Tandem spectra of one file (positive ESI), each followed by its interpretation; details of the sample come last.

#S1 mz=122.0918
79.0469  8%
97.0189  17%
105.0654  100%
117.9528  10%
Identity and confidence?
Ion formula C3H12N3O2+; adduct and structure open. A better scan would help confirm this. Estimated probability 0.94. Eluted at 439 s.
Fragment ions: m/z 105.0654 C3H9N2O2+ (loss of NH3)

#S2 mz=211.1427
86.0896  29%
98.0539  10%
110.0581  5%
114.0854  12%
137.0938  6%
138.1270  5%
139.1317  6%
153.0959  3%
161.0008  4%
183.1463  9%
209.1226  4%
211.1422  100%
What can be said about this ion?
Ion formula C11H19N2O2+; adduct and structure open. A better scan would help confirm this. Eluted at 465 s.

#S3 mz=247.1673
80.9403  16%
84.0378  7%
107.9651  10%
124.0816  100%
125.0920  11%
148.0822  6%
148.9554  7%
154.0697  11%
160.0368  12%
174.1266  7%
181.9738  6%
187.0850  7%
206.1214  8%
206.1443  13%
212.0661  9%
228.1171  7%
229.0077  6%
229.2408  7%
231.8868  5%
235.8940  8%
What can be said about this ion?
Tentative composition C12H19N6+. A better scan would help confirm this. Some main peaks are unassigned, so the spectrum may be mixed. Eluted at 543 s.

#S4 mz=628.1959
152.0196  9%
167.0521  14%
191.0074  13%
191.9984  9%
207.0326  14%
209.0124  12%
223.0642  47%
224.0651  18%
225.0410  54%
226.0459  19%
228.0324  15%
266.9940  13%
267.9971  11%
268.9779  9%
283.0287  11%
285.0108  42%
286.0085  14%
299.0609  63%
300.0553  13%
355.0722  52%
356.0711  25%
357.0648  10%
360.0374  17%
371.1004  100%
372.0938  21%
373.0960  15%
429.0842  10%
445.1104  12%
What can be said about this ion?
Likely siloxane background ion. A better scan would help confirm this. Estimated probability 0.93. Eluted at 442 s.

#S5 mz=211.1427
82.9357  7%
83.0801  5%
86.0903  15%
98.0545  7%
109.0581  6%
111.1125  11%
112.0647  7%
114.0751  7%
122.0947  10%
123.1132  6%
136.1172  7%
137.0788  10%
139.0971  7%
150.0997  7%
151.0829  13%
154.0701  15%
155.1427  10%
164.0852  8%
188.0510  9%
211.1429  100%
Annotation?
Tentative composition C11H19N2O2+. A better scan would help confirm this. Eluted at 538 s.

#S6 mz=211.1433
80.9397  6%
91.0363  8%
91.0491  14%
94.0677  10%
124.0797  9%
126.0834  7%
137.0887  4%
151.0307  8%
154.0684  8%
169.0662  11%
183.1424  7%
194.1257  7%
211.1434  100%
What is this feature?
Tentative composition C11H19N2O2+. Eluted at 563 s.

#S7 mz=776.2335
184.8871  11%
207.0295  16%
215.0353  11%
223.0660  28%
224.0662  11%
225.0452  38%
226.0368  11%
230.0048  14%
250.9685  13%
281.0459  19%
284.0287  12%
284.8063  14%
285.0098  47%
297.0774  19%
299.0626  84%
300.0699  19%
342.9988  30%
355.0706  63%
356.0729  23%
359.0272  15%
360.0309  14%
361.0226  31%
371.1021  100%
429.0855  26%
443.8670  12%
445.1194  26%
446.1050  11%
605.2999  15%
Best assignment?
Likely siloxane background ion. A better scan would help confirm this. Estimated probability 0.93. Eluted at 505 s.

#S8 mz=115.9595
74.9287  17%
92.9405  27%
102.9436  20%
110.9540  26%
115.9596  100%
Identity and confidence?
Likely inorganic or metal-containing ion. Estimated probability 0.80. Eluted at 453 s.

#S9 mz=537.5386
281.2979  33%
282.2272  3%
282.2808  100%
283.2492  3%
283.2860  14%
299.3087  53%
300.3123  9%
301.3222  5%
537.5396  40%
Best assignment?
Ion formula C34H69N2O2+; adduct and structure open. A better scan would help confirm this. Eluted at 447 s.

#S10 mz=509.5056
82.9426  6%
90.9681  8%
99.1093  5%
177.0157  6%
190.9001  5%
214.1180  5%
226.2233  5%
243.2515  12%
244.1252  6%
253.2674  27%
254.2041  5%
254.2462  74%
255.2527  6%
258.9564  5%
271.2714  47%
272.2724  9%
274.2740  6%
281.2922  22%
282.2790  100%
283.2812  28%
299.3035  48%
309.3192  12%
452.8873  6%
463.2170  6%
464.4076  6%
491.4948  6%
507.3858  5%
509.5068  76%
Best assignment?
Tentative composition C32H65N2O2+. A better scan would help confirm this. Estimated probability 0.68. Eluted at 559 s.
Fragment ions: m/z 254.2462 C16H32NO+; m/z 274.2740 C16H36NO2+; m/z 281.2922 C18H37N2+; m/z 282.2790 C18H36NO+; m/z 299.3035 C18H39N2O+; m/z 491.4948 C32H63N2O+ (loss of H2O); m/z 509.5068 C32H65N2O2+ precursor

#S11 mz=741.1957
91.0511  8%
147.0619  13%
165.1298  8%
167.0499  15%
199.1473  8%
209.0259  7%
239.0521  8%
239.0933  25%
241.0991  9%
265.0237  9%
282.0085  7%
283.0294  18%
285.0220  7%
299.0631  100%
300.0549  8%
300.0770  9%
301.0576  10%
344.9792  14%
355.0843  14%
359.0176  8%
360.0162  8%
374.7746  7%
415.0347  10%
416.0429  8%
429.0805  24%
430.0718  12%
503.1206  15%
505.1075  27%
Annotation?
Likely siloxane background ion. A better scan would help confirm this. Estimated probability 0.93. Eluted at 505 s.

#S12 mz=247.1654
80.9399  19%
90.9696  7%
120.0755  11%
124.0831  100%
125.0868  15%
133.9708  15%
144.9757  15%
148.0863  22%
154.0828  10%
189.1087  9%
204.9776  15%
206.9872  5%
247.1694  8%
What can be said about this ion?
Tentative composition C12H19N6+. A better scan would help confirm this. Some main peaks are unassigned, so the spectrum may be mixed. Eluted at 563 s.

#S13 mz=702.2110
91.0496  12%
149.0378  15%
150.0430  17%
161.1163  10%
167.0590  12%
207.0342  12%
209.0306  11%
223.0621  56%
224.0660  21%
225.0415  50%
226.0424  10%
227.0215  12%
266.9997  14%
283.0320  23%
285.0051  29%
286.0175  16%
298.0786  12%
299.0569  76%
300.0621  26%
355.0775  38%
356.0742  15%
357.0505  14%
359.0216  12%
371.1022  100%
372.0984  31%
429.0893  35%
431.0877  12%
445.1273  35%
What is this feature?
Likely siloxane background ion. A better scan would help confirm this. Estimated probability 0.93. Eluted at 475 s.

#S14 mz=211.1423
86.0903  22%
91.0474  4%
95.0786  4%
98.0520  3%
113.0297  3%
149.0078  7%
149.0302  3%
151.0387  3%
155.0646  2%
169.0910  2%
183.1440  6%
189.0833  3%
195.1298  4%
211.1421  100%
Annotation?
Ion formula C11H19N2O2+; adduct and structure open. A better scan would help confirm this. Eluted at 400 s.

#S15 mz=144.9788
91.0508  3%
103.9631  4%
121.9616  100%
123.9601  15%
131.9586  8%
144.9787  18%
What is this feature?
Likely inorganic or metal-containing ion. Estimated probability 0.80. Eluted at 551 s.

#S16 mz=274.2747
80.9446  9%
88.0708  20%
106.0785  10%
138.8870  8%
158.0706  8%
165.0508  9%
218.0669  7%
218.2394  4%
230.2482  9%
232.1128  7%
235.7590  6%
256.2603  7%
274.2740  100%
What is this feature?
Tentative composition C16H36NO2+. Eluted at 517 s.

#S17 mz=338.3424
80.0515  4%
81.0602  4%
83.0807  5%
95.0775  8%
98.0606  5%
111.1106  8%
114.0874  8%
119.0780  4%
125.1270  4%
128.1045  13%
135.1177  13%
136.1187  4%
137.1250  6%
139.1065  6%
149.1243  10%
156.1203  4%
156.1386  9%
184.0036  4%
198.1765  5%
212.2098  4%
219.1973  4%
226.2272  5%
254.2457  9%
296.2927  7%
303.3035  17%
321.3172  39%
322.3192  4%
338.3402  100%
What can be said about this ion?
Tentative composition C22H44NO+. Eluted at 467 s.

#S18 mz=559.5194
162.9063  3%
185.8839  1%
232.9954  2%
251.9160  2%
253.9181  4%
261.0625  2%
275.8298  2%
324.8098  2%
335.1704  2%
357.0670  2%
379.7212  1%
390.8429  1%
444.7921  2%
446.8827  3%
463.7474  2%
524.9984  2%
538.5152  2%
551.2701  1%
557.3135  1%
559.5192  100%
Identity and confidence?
Tentative composition C34H68N2NaO2+. This ion alone may not settle the call. Eluted at 449 s.

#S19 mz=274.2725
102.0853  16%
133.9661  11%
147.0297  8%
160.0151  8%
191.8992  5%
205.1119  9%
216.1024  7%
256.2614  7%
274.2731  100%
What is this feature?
Tentative composition C16H36NO2+. A better scan would help confirm this. Eluted at 556 s.

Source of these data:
Organism listed for the study: Homo sapiens
Acquired on: maXis
Preparation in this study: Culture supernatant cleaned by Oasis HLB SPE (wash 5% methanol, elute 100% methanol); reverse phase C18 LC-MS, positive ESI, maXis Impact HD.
This injection: medium: tryptic soy broth; setting: aerobic; method: C18 reverse phase, positive ESI, maXis Impact HD; material: culture supernatant; strain: Micrococcus luteus SK58; extract: SPE, 100% methanol elution
Data set: HMP cultures full set
Keywords: bacteria, cultures, gut
